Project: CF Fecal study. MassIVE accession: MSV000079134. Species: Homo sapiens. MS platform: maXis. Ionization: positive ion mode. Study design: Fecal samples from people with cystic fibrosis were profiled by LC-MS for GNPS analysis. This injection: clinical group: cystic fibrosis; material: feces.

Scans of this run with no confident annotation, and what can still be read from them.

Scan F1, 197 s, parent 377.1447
strong (>30%): 377.1435 [C17H21N4O6+ precursor]
medium (5-30%): 119.0454 [C3H7N2O3+] 147.0694 172.0859 [C10H10N3+] 198.0616 200.0811 [C11H10N3O+] 209.0985 243.0880 244.0616 [C13H10NO4+] 263.1372 [C14H19N2O3+] 361.1519
What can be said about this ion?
Likely Riboflavin, Cc1cc2nc3c(=O)[nH]c(=O)nc-3n(CC(O)C(O)C(O)CO)c2cc1C (C17H20N4O6, [M+H]+). Likely class: Pteridines and derivatives. Confidence 0.80.
Candidates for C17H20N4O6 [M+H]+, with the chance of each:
- 80% Riboflavin, Cc1cc2nc3c(=O)[nH]c(=O)nc-3n(CC(O)C(O)C(O)CO)c2cc1C
- 5% Cc1cc2nc3[nH]c(=O)n(CC(O)C(O)C(O)CO)c(=O)c3nc2cc1C
- 4% Cc1cc2nc(-c3nnco3)c(=O)n(CC(O)C(O)C(O)CO)c2cc1C
- 11% none of these

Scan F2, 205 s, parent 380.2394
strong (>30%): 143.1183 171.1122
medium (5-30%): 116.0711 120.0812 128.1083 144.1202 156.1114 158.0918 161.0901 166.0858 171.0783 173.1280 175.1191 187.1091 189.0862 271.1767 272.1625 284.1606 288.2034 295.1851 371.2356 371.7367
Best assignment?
Small ions: 120.0812 C8H10N+, 116.0711 C5H10NO2+. No confident formula. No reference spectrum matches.

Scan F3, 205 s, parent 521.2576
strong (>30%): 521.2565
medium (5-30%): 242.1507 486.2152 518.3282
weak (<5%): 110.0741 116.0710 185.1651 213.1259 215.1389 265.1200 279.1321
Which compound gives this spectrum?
Tentative composition C22H42NaO12+. Another ion of the same compound would help confirm this.

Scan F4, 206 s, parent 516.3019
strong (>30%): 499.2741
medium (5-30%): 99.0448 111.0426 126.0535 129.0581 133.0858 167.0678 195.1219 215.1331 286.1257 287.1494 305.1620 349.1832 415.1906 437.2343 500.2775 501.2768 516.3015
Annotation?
Neutral losses: NH3 to 499.2741. Small ions: 99.0448 C5H7O2+. No confident formula. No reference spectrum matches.

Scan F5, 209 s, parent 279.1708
strong (>30%): 120.0798 [C8H10N+]
medium (5-30%): 103.0556 120.0100 121.0831 165.0555 [C9H9O3+] 166.0869 [C9H12NO2+] 217.1292 233.1661 [C14H21N2O+] 279.1679 [C15H23N2O3+ precursor]
weak (<5%): 277.1411
Annotation?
[M+H]+ of C15H22N2O3; a weak lead is 2-[[(2S)-2-amino-3-phenylpropanoyl]amino]hexanoic acid, CCCCC(NC(=O)C(N)Cc1ccccc1)C(=O)O or something close to it. Likely class: Carboxylic acids and derivatives. Confidence 0.52.

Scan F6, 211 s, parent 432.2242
strong (>30%): 228.1342 [C10H18N3O3+] 432.2254 [C21H30N5O5+ precursor]
medium (5-30%): 117.1012 130.0664 136.0763 [C8H10NO+] 138.0902 152.0707 [C8H10NO2+] 173.1264 187.0810 188.0710 [C11H10NO2+] 194.0816 [C10H12NO3+] 200.1382 [C9H18N3O2+] 201.1231 [C9H17N2O3+] 205.0995 211.1068 [C10H15N2O3+] 229.1356 231.1672 270.1231 [C15H16N3O2+] 282.1821 [C14H24N3O3+] 315.1445 [C16H19N4O3+] 333.1543 [C16H21N4O4+] 376.2736
What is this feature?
[M+H]+ of C21H29N5O5; probably CC(C)C(N)C(=O)NC(CCC(N)=O)C(=O)NC(Cc1c[nH]c2ccccc12)C(=O)O or a near isomer. Likely class: Polypeptides. Confidence 0.71.
Candidates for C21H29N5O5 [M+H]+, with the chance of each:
- 71% CC(C)C(N)C(=O)NC(CCC(N)=O)C(=O)NC(Cc1c[nH]c2ccccc12)C(=O)O
- 29% none of these

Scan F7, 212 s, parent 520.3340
strong (>30%): 503.3065 [C22H47O12+] 520.3328 [C22H50NO12+ precursor]
medium (5-30%): 133.0864 [C6H13O3+] 177.1125 [C8H17O4+] 221.1380 [C10H21O5+] 504.3094 505.3110
weak (<5%): 175.0974 265.1639 [C12H25O6+] 309.1907 353.2169 415.2534 459.2792 [C20H43O11+]
Annotation?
Likely undecaethylene glycol, OCCOCCOCCOCCOCCOCCOCCOCCOCCOCCOCCO (C22H46O12, [M+NH4]+). Likely class: Organooxygen compounds. Confidence 0.84.
Candidates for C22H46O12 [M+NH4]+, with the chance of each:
- 84% undecaethylene glycol, OCCOCCOCCOCCOCCOCCOCCOCCOCCOCCOCCO
- 16% none of these

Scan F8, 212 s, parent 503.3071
strong (>30%): 133.0859 [C6H13O3+] 177.1119 [C8H17O4+] 503.3063 [C22H47O12+ precursor]
medium (5-30%): 134.0899 161.1168 [C8H17O3+] 164.1078 175.0947 178.1155 212.1266 221.1377 [C10H21O5+] 230.1385 265.1633 [C12H25O6+] 283.1777 309.1908 [C14H29O7+] 310.1912 327.2000 [C14H31O8+] 353.2109 415.2495 422.2652 452.2715 459.2789 [C20H43O11+] 460.2798
Best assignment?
Likely undecaethylene glycol, OCCOCCOCCOCCOCCOCCOCCOCCOCCOCCOCCO (C22H46O12, [M+H]+). Likely class: Organooxygen compounds. Confidence 0.85.
Candidates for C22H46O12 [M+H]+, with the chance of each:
- 85% undecaethylene glycol, OCCOCCOCCOCCOCCOCCOCCOCCOCCOCCOCCO
- 15% none of these

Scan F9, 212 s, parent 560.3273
strong (>30%): 543.3014 [C24H47O13+] 544.3073 560.3276 [C24H50NO13+ precursor]
medium (5-30%): 99.0443 [C5H7O2+] 111.0419 120.0823 133.0857 [C6H13O3+] 155.0694 [C8H11O3+] 177.1118 [C8H17O4+] 201.1263 [C14H17O+] 300.1548 305.1630 [C17H23NO4+•] 545.3078
weak (<5%): 113.0589 [C6H9O2+] 132.0788 195.1187 219.1287 221.1360 261.1347 331.1644 349.1859 455.2607
Which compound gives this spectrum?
Tentative composition C24H50NO13+. Confidence 0.66.
Candidates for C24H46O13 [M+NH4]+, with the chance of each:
- 9% OCCOCCOCCOCCOCCOC1COC2C(OCCOCCOCCOCCO)COC12 (in silico)
- 4% OCCOCCOCCOCCOCCOC=COC=COCCOCCOCCOCCOCCO (in silico)
- 3% O=C(O)CCCCC(=O)OCCOCCOCCOCCOCCOCCOCCOCCOCCO
- 84% none of these

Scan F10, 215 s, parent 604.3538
strong (>30%): 587.3291 [C26H51O14+] 604.3530 [C26H54NO14+ precursor]
medium (5-30%): 99.0440 [C5H7O2+] 132.0785 133.0847 [C6H13O3+] 137.0590 [C8H9O2+] 169.1335 177.1119 [C8H17O4+] 197.1277 198.1357 203.1032 213.1231 223.1036 261.1294 272.1734 393.2164 395.2558 499.2736 [C22H43O12+] 543.2938 588.3297 589.3385 601.2577
What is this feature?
Tentative composition C26H54NO14+. Confidence 0.54.
Candidates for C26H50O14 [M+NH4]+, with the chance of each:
- 8% OCCOCCOCCOCCOCCOC1COC2C(OCCOCCOCCOCCOCCO)COC12 (in silico)
- 3% O=C(CCCCC(=O)OCCOCCOCCOCCOCCO)OCCOCCOCCOCCOCCO (in silico)
- 89% none of these

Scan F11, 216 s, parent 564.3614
strong (>30%): 547.3344 [C24H51O13+] 564.3608 [C24H54NO13+ precursor]
medium (5-30%): 133.0864 [C6H13O3+] 177.1127 [C8H17O4+] 221.1392 [C10H21O5+] 548.3359 549.3398
weak (<5%): 134.0889 175.0974 178.1151 265.1654 [C12H25O6+] 309.1907 327.2024 353.2161 371.2228 503.3089
Best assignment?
Likely dodecaethylene glycol, OCCOCCOCCOCCOCCOCCOCCOCCOCCOCCOCCOCCO (C24H50O13, [M+NH4]+). Likely class: Organooxygen compounds. Confidence 0.81.
Candidates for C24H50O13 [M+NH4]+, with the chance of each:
- 81% dodecaethylene glycol, OCCOCCOCCOCCOCCOCCOCCOCCOCCOCCOCCOCCO
- 19% none of these

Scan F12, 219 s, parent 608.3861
strong (>30%): 591.3591 [C26H55O14+] 608.3851 [C26H58NO14+ precursor]
medium (5-30%): 133.0857 [C6H13O3+] 177.1119 [C8H17O4+] 221.1380 [C10H21O5+] 592.3616
weak (<5%): 131.0698 169.1340 175.0976 178.1142 197.1269 213.1237 265.1630 [C12H25O6+] 309.1927 353.2145 397.2406 441.2649 485.2899 503.3065 547.3325 [C24H51O13+] 573.3504 593.3645
Annotation?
Likely HO-PEG13-OH, OCCOCCOCCOCCOCCOCCOCCOCCOCCOCCOCCOCCOCCO (C26H54O14, [M+NH4]+). Confidence 0.72.
Candidates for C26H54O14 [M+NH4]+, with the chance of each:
- 72% HO-PEG13-OH, OCCOCCOCCOCCOCCOCCOCCOCCOCCOCCOCCOCCOCCO
- 28% none of these

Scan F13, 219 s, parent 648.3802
strong (>30%): 631.3528 [C28H55O15+] 632.3572 648.3790 [C28H58NO15+ precursor]
medium (5-30%): 99.0447 [C5H7O2+] 117.0914 [C6H13O2+] 133.0853 [C6H13O3+] 136.0756 155.0692 [C8H11O3+] 177.1115 [C8H17O4+] 287.1519 452.2484 482.2616 633.3578
weak (<5%): 125.0594 [C7H9O2+] 181.0977 182.0823 331.1714 [C23H23O2+] 335.2551 375.1992 377.1801 437.2433 632.4565
Which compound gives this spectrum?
Ion C28H58NO15+, likely [M+NH4]+ of C28H54O15; structure open. This scan alone may not settle the call. Confidence 0.88.
Candidates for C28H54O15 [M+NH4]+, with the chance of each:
- 7% OCCOCCOCCOCCOCCOCCOC1COC2C(OCCOCCOCCOCCOCCO)COC12 (in silico)
- 4% O=C(O)CCCCC(=O)OCCOCCOCCOCCOCCOCCOCCOCCOCCOCCOCCO
- 89% none of these

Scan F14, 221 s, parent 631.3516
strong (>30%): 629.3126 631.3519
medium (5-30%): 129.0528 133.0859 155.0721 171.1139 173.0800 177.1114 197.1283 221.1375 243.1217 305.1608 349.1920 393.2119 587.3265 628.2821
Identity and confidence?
Tentative composition C28H55O15+. This scan alone may not settle the call. Some main peaks are unassigned, so the spectrum may be mixed.

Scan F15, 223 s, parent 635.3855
strong (>30%): 133.0856 [C6H13O3+] 177.1122 [C8H17O4+] 635.3857 [C28H59O15+ precursor]
medium (5-30%): 131.0704 [C6H11O3+] 175.0959 [C8H15O4+] 178.1150 219.1227 [C10H19O5+] 221.1375 [C10H21O5+] 265.1665 [C12H25O6+] 283.1768 [C12H27O7+] 309.1910 [C14H29O7+] 353.2165 [C16H33O8+] 354.2276 397.2457 [C18H37O9+] 441.2685 [C20H41O10+] 591.3602 [C26H55O14+]
weak (<5%): 213.1218 223.1512 327.2017 [C14H31O8+] 415.2524 [C18H39O10+] 485.2929 [C22H45O11+] 503.3149
Best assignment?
[M+H]+ of C28H58O15; best candidate, uncertain: HO-PEG14-OH, OCCOCCOCCOCCOCCOCCOCCOCCOCCOCCOCCOCCOCCOCCO. Likely class: Organooxygen compounds. Confidence 0.55.
Candidates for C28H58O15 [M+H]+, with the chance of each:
- 55% HO-PEG14-OH, OCCOCCOCCOCCOCCOCCOCCOCCOCCOCCOCCOCCOCCOCCO
- 45% none of these

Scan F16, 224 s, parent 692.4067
strong (>30%): 675.3792 [C30H59O16+] 692.4053 [C30H62NO16+ precursor]
medium (5-30%): 99.0431 [C5H7O2+] 133.0860 [C6H13O3+] 177.1102 213.1250 676.3831
weak (<5%): 125.0594 [C7H9O2+] 137.0625 143.0669 155.0705 [C8H11O3+] 173.1275 175.0958 [C8H15O4+] 272.1740 349.1880 381.0777 481.2585 544.2915 569.3184 631.3626 635.3853 [C28H59O15+] 675.4551
Identity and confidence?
Ion C30H62NO16+, likely [M+NH4]+ of C30H58O16; structure open. Confidence 0.83.
Candidates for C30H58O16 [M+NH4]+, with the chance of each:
- 8% OCCOCCOCCOCCOCCOCCOC1COC2C(OCCOCCOCCOCCOCCOCCO)COC12 (in silico)
- 4% O=C(O)CCCCC(=O)OCCOCCOCCOCCOCCOCCOCCOCCOCCOCCOCCOCCO
- 3% O=C(CCCCC(=O)OCCOCCOCCOCCOCCOCCO)OCCOCCOCCOCCOCCOCCO (in silico)
- 85% none of these

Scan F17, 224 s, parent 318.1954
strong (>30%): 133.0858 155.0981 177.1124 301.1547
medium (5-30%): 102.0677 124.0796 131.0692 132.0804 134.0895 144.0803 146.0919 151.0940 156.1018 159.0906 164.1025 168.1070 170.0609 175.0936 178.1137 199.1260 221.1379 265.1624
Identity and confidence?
Small ions: 144.0803 C10H10N+, 132.0804 C9H10N+. No confident formula. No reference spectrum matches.

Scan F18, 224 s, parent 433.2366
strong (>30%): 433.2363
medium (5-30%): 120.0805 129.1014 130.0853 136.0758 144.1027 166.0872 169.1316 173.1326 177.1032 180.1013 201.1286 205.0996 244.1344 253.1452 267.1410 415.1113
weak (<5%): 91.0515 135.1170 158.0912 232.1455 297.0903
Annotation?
Small ions: 173.1326 C13H17+, 144.1027 C7H14NO2+, 135.1170 C10H15+, 120.0805 C8H10N+. No confident formula. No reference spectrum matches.

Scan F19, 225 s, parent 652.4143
strong (>30%): 635.3845 [C28H59O15+] 652.4127 [C28H62NO15+ precursor]
medium (5-30%): 133.0863 [C6H13O3+] 177.1123 [C8H17O4+] 636.3868
weak (<5%): 117.0898 131.0695 134.0895 175.0953 219.1205 221.1389 [C10H21O5+] 265.1630 [C12H25O6+] 309.1894 353.2157 397.2424 415.2522 441.2688 485.2946 547.3306 [C24H51O13+] 591.3598 635.4653 637.3923
What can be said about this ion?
Likely HO-PEG14-OH, OCCOCCOCCOCCOCCOCCOCCOCCOCCOCCOCCOCCOCCOCCO (C28H58O15, [M+NH4]+). Likely class: Organooxygen compounds. Confidence 0.81.
Candidates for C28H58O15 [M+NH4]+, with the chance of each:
- 81% HO-PEG14-OH, OCCOCCOCCOCCOCCOCCOCCOCCOCCOCCOCCOCCOCCOCCO
- 19% none of these

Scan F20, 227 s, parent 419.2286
strong (>30%): 146.0598 [C9H8NO+] 159.0910 [C10H11N2+] 188.0698 [C11H10NO2+] 205.0977 [C11H13N2O2+] 215.1375 [C10H19N2O3+] 306.1432 [C15H20N3O4+]
medium (5-30%): 118.0658 [C8H8N+] 129.1022 [C6H13N2O+] 130.0652 [C9H8N+] 136.0756 [C8H10NO+] 142.1224 [C8H16NO+] 144.0806 [C10H10N+] 152.1058 170.0641 187.1457 189.0709 195.0863 [C8H11N4O2+] 206.1022 240.1339 [C11H18N3O3+] 245.0931 [C13H13N2O3+] 260.1375 [C14H18N3O2+] 419.2283 [C21H31N4O5+ precursor]
What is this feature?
Ion C21H31N4O5+, likely [M+H]+ of C21H30N4O5; structure open. Confidence 0.96.
Candidates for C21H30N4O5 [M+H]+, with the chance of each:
- 7% CCC(C)C(N)C(=O)NC(C(=O)NC(Cc1c[nH]c2ccccc12)C(=O)O)C(C)O
- 4% CC(C)CC(N)C(=O)NC(C(=O)NC(Cc1c[nH]c2ccccc12)C(=O)O)C(C)O
- 89% none of these

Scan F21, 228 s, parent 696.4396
strong (>30%): 696.4391 [C30H66NO16+ precursor]
medium (5-30%): 133.0858 [C6H13O3+] 177.1127 [C8H17O4+] 679.4131 [C30H63O16+] 680.4133
weak (<5%): 117.0939 131.0710 [C6H11O3+] 134.0895 175.0953 [C8H15O4+] 221.1379 [C10H21O5+] 265.1637 [C12H25O6+] 309.1911 [C14H29O7+] 353.2155 [C16H33O8+] 371.2294 397.2422 415.2499 441.2699 485.2970 547.3344 591.3609 635.3841 [C28H59O15+] 681.4136
Identity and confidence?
[M+NH4]+ of C30H62O16; best candidate, uncertain: HO-PEG15-OH, OCCOCCOCCOCCOCCOCCOCCOCCOCCOCCOCCOCCOCCOCCOCCO. Likely class: Organooxygen compounds. Confidence 0.60.
Candidates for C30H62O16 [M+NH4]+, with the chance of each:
- 60% HO-PEG15-OH, OCCOCCOCCOCCOCCOCCOCCOCCOCCOCCOCCOCCOCCOCCOCCO
- 3% CCOC(O)COCCOCCOCCOCCOCCOCCOCCOCCOCCOCCOCCOCCOCCO
- 37% none of these

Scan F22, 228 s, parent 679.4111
strong (>30%): 133.0858 [C6H13O3+] 177.1123 [C8H17O4+] 679.4097 [C30H63O16+ precursor]
medium (5-30%): 175.0966 [C8H15O4+] 178.1140 219.1219 [C10H19O5+] 221.1389 [C10H21O5+] 265.1639 [C12H25O6+] 309.1918 [C14H29O7+] 353.2181 [C16H33O8+] 371.2231 [C23H31O4+] 397.2451 [C18H37O9+] 485.2928 [C22H45O11+] 529.3154 636.3835
weak (<5%): 131.0700 [C6H11O3+] 191.1426 [C13H19O+] 266.1682 354.2153 398.2396 441.2665 [C20H41O10+] 547.3291 [C24H51O13+]
Which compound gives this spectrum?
[M+H]+ of C30H62O16; best candidate, uncertain: HO-PEG15-OH, OCCOCCOCCOCCOCCOCCOCCOCCOCCOCCOCCOCCOCCOCCOCCO. Likely class: Organooxygen compounds. Confidence 0.56.
Candidates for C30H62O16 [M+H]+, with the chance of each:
- 56% HO-PEG15-OH, OCCOCCOCCOCCOCCOCCOCCOCCOCCOCCOCCOCCOCCOCCOCCO
- 44% none of these
